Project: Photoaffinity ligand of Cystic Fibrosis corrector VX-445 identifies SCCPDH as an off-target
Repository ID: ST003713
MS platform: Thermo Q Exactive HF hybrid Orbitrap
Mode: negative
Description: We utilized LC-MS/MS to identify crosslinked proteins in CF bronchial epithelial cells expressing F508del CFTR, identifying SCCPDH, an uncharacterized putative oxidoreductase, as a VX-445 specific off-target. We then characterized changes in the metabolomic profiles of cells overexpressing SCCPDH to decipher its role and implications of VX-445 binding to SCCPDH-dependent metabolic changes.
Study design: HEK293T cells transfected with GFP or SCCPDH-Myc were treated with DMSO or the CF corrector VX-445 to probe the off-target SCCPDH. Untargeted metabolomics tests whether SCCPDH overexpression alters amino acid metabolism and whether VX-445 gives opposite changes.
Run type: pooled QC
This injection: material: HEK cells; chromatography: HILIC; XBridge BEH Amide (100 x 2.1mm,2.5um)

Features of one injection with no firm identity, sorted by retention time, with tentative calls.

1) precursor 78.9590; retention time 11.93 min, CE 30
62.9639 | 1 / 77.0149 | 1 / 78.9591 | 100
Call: Ion formula probably CClO2-. A better scan would help confirm this.

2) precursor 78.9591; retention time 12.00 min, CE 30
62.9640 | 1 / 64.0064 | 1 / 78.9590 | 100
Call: Ion formula probably CClO2-. A better scan would help confirm this.

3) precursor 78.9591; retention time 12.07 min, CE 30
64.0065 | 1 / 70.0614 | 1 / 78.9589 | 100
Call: Ion formula probably CClO2-. A better scan would help confirm this.

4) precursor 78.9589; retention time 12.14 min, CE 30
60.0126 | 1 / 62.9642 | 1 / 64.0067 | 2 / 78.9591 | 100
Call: Ion formula probably CClO2-. A better scan would help confirm this.

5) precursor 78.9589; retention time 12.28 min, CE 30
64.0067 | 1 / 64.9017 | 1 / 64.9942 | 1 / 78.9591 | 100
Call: Ion formula probably CClO2-. A better scan would help confirm this.

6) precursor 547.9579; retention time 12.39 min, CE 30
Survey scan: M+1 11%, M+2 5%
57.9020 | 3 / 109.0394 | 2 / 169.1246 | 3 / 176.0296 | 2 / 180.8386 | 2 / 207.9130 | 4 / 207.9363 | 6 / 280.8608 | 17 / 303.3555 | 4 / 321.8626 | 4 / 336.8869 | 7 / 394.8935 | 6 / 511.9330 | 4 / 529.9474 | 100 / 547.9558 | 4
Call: Reads as inorganic or metal-containing ion.

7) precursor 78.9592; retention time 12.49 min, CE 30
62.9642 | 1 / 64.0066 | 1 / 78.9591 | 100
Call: Ion formula probably CClO2-. A better scan would help confirm this.

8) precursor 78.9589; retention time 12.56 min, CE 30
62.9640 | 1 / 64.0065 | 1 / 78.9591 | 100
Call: Ion formula probably CClO2-. A better scan would help confirm this.

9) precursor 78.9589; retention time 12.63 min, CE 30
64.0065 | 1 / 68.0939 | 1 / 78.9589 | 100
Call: Ion formula probably CClO2-. A better scan would help confirm this.

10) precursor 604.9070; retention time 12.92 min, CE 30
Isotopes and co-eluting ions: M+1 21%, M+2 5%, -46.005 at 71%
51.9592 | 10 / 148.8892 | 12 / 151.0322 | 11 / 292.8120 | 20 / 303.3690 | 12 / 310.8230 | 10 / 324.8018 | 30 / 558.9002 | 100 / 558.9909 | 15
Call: Reads as inorganic or metal-containing ion.

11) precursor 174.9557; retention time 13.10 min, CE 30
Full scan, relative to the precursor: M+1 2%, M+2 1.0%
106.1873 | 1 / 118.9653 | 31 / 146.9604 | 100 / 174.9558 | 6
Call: Probably not a sample metabolite as such: calcium adduct ion, CaC3H3O6-. A better scan would help confirm this.

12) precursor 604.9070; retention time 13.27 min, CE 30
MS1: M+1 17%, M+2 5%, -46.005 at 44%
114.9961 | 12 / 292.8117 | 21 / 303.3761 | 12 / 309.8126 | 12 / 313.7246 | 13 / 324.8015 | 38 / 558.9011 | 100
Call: Reads as inorganic or metal-containing ion.

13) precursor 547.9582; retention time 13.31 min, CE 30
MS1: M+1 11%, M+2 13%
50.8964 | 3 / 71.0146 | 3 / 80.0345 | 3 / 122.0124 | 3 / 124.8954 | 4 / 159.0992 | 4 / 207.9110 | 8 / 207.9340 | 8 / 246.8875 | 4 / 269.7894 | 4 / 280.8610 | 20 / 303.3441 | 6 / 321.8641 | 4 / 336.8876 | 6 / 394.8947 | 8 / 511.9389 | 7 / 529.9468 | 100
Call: Reads as inorganic or metal-containing ion.

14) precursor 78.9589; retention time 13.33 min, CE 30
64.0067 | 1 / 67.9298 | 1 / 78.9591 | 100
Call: Ion formula probably CClO2-. A better scan would help confirm this.

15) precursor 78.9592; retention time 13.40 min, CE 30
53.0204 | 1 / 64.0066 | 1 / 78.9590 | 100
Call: Ion formula probably CClO2-. A better scan would help confirm this.

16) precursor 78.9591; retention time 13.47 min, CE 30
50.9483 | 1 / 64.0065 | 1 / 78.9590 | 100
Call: Ion formula probably CClO2-. A better scan would help confirm this.

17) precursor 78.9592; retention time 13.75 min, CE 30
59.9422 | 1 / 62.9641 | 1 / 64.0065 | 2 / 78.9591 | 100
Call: Ion formula probably CClO2-.

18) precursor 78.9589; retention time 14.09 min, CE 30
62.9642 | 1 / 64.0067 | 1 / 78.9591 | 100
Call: Ion formula probably CClO2-. A better scan would help confirm this.

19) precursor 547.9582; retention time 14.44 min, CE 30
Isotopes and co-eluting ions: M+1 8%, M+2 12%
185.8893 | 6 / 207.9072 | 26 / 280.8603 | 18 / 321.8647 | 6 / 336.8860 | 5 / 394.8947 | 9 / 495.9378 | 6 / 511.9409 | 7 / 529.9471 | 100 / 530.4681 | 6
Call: Reads as inorganic or metal-containing ion.

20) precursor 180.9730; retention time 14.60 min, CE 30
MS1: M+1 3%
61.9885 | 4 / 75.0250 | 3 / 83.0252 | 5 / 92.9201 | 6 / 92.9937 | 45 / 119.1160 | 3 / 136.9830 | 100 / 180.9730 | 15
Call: Reads as inorganic or metal-containing ion.

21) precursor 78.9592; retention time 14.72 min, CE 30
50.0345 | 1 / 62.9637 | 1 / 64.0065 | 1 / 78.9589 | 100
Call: Ion formula probably CClO2-.

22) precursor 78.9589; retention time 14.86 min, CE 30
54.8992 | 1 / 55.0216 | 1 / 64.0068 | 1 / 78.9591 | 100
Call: Ion formula probably CClO2-. A better scan would help confirm this.
